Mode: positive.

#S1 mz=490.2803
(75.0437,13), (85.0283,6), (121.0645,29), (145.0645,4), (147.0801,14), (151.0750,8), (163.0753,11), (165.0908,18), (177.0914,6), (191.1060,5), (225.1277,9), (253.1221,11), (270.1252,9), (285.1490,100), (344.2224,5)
Tentative composition C27H40NO7+. Eluted at 313 s.
Annotated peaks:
- 75.0437: C3H7O2+
- 85.0283: C4H5O2+
- 121.0645: C8H9O+
- 145.0645: C10H9O+
- 147.0801: C10H11O+
- 151.0750: C9H11O2+
- 163.0753: C10H11O2+
- 165.0908: C10H13O2+
- 177.0914: C11H13O2+
- 191.1060: C12H15O2+
- 225.1277: C16H17O+
- 253.1221: C17H17O2+
- 285.1490: C18H21O3+
- 344.2224: C21H30NO3+ (loss of C6H10O4)

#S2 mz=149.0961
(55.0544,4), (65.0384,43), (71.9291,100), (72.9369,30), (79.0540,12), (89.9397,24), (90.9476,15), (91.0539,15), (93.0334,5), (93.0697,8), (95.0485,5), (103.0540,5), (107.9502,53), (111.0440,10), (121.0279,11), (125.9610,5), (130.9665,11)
Ion formula C10H13O+; adduct and structure open. Much of the strong signal is not assigned to this ion. Eluted at 326 s.

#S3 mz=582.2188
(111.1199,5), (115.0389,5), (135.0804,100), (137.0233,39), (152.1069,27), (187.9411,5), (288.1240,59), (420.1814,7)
Tentative composition C27H36NO13+. Eluted at 287 s.
Annotated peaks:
- 115.0389: C5H7O3+
- 135.0804: C9H11O+
- 137.0233: C7H5O3+
- 152.1069: C9H14NO+
- 420.1814: C25H26NO5+ (loss of C2H10O8)

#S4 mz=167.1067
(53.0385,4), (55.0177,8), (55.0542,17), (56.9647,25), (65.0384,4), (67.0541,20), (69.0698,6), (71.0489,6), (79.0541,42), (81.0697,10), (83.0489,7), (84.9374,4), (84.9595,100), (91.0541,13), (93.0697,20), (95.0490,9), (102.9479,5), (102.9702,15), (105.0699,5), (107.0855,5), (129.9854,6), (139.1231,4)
Ion formula C10H15O2+; adduct and structure open. Much of the strong signal is not assigned to this ion. Eluted at 325 s.

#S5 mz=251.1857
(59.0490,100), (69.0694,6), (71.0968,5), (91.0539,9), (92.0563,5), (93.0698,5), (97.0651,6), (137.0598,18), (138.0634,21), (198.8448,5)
Tentative composition C12H27O5+. Eluted at 304 s.
Possible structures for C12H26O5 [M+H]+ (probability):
- Tetrapropylene glycol, CC(O)COC(C)COC(C)COC(C)CO 22%
- CC(O)COC(C)COCC(C)OCC(C)O 5%
- none of these 73%
Annotated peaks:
- 59.0490: C3H7O+ (loss of C9H20O4)
- 69.0694: C5H9+ (loss of C7H18O5)
- 91.0539: C7H7+ (loss of C5H20O5)
- 93.0698: C7H9+ (loss of C5H18O5)
- 97.0651: C6H9O+ (loss of C6H18O4)

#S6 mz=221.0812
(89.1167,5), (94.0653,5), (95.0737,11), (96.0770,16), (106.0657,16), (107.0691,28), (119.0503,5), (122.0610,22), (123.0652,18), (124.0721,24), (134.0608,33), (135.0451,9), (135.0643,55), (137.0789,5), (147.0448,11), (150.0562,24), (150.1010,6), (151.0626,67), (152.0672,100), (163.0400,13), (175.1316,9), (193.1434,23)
Tentative composition C12H13O4+. Another ion of the same compound would help confirm this. Much of the strong signal is not assigned to this ion. Eluted at 322 s.

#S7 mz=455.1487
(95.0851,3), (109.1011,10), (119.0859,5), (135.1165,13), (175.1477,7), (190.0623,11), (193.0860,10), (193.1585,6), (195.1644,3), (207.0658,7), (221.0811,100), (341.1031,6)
Small ions: 135.1165 C10H15+, 119.0859 C9H11+, 109.1011 C8H13+. Eluted at 299 s.

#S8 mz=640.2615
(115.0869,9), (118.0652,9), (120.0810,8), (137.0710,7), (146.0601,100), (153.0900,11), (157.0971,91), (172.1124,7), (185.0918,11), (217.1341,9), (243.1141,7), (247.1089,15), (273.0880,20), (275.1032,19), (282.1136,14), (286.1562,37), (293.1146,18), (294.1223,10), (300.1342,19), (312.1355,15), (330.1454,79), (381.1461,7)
Ion formula C30H42NO14+; adduct and structure open. A better scan would help confirm this. Eluted at 308 s.
Annotated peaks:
- 153.0900: C9H13O2+
- 172.1124: C12H14N+
- 286.1562: C18H22O3+•
- 300.1342: C18H20O4+•
- 312.1355: C19H20O4+•
- 330.1454: C19H22O5+•

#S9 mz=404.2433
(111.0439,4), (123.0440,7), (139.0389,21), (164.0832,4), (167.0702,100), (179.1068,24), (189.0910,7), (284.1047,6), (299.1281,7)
Tentative formulas, best first: C23H34NO5+ (score 0.89, explains 84%). If C23H34NO5+: fragments: 189.0910 C12H13O2+, 179.1068 C11H15O2+, 167.0702 C9H11O3+, 139.0389 C7H7O3+, 123.0440 C7H7O2+, 111.0439 C6H7O2+. Eluted at 324 s.

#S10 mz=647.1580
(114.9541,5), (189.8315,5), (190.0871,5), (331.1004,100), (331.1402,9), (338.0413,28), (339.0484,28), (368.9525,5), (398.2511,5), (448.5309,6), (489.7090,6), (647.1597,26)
[M+Na]+ of C28H32O16; probably isorhamnetin-3-O-rutinoside, COc1cc(-c2oc3cc(O)cc(O)c3c(=O)c2OC2OC(COC3OC(C)C(O)C(O)C3O)C(O)C(O)C2O)ccc1O or a near isomer. Eluted at 298 s.
Annotated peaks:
- 331.1004: C12H20NaO9+
- 338.0413: C18H10O7+•
- 647.1597: C28H32NaO16+ precursor

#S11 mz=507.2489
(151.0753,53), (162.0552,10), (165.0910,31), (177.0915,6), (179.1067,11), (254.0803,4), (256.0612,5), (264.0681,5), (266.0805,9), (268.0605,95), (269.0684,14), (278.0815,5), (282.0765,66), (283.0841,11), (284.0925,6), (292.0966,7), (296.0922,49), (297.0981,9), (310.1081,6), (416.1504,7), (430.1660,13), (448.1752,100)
Losses from the precursor: C3H9N to 448.1752. Tentative formulas, best first: C29H35N2O6+ (score 0.61, explains 97%). If C29H35N2O6+: peaks explained: 448.1752 C26H26NO6+, 430.1660 C26H24NO5+, 310.1081 C18H16NO4+, 296.0922 C17H14NO4+, 292.0966 C18H14NO3+, 284.0925 C16H14NO4+, 282.0765 C16H12NO4+, 278.0815 C17H12NO3+, 268.0605 C15H10NO4+, 266.0805 C16H12NO3+, 256.0612 C14H10NO4+, 179.1067 C11H15O2+, 177.0915 C11H13O2+, 165.0910 C10H13O2+, 162.0552 C9H8NO2+, 151.0753 C9H11O2+. Eluted at 305 s.

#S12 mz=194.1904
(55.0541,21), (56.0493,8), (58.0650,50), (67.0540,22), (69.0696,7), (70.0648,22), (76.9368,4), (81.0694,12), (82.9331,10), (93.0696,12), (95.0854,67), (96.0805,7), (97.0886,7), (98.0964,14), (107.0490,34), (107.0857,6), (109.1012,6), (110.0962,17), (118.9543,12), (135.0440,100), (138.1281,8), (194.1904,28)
Likely formula C13H23N ([M+H]+, ion C13H24N+). Eluted at 283 s.
Annotated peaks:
- 55.0541: C4H7+ (loss of C9H17N)
- 56.0493: C3H6N+ (loss of C10H18)
- 58.0650: C3H8N+ (loss of C10H16)
- 67.0540: C5H7+ (loss of C8H17N)
- 69.0696: C5H9+ (loss of C8H15N)
- 70.0648: C4H8N+ (loss of C9H16)
- 81.0694: C6H9+ (loss of C7H15N)
- 93.0696: C7H9+ (loss of C6H15N)
- 95.0854: C7H11+ (loss of C6H13N)
- 96.0805: C6H10N+ (loss of C7H14)
- 98.0964: C6H12N+ (loss of C7H12)
- 107.0857: C8H11+ (loss of C5H13N)
- 109.1012: C8H13+ (loss of C5H11N)
- 110.0962: C7H12N+ (loss of C6H12)
- 138.1281: C9H16N+ (loss of C4H8)
- 194.1904: C13H24N+ precursor

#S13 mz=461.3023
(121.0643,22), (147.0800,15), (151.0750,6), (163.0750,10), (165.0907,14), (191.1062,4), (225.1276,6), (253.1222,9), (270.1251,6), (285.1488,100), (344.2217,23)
Tentative formulas, best first: C26H41N2O5+ (score 0.26, explains 98%). Eluted at 330 s.

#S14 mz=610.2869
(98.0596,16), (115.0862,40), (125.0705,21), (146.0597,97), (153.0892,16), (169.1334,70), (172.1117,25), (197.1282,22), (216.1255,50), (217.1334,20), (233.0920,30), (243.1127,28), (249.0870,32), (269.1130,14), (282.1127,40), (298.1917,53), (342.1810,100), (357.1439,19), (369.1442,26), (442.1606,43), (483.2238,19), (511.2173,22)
Likely formula C31H39N5O8 ([M+H]+, ion C31H40N5O8+). Eluted at 324 s.
Possible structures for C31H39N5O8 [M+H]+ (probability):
- CC(C)C(N)C(=O)N1CCCC1C(=O)NC1C(=O)NC(CO)C(=O)NC(C(=O)O)Cc2ccc(cc2)OC1c1ccccc1 (in silico) 11%
- none of these 89%
Annotated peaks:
- 98.0596: C5H8NO+
- 115.0862: C5H11N2O+
- 125.0705: C6H9N2O+
- 146.0597: C9H8NO+
- 153.0892: C7H11N3O+•
- 169.1334: C9H17N2O+
- 172.1117: C12H14N+
- 197.1282: C10H17N2O2+
- 216.1255: C13H16N2O+•
- 217.1334: C13H17N2O+
- 233.0920: C12H13N2O3+
- 243.1127: C14H15N2O2+
- 249.0870: C12H13N2O4+
- 269.1130: C12H17N2O5+
- 282.1127: C17H16NO3+
- 298.1917: C18H24N3O+
- 342.1810: C19H24N3O3+
- 357.1439: C19H21N2O5+
- 369.1442: C20H21N2O5+
- 442.1606: C22H24N3O7+ (loss of C9H16N2O)
- 483.2238: C25H31N4O6+ (loss of C6H9NO2)
- 511.2173: C26H31N4O7+ (loss of C5H9NO)

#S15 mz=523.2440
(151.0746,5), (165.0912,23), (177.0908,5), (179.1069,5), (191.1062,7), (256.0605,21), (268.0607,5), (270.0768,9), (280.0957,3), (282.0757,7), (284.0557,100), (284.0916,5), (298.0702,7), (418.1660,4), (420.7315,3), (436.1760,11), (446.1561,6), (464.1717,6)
Tentative composition C29H35N2O7+. Eluted at 305 s.
Annotated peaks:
- 151.0746: C9H11O2+
- 165.0912: C10H13O2+
- 177.0908: C11H13O2+
- 179.1069: C11H15O2+
- 191.1062: C12H15O2+
- 256.0605: C14H10NO4+
- 268.0607: C15H10NO4+
- 270.0768: C15H12NO4+
- 282.0757: C16H12NO4+
- 284.0557: C15H10NO5+
- 284.0916: C16H14NO4+
- 298.0702: C16H12NO5+
- 418.1660: C25H24NO5+ (loss of C4H11NO2)
- 436.1760: C25H26NO6+ (loss of C4H9NO)
- 464.1717: C26H26NO7+ (loss of C3H9N)

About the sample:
Species: Piper
Mass spectrometer: Orbitrap ID-X
Study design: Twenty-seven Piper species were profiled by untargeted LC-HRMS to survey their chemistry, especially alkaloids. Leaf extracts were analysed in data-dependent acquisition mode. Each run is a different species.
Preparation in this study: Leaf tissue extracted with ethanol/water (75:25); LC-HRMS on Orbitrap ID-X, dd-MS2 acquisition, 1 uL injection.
Extract: ethanol/water 75:25
Material: leaf
Method: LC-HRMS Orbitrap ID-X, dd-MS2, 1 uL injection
Project: Piper Plants LC-HRMS Screening
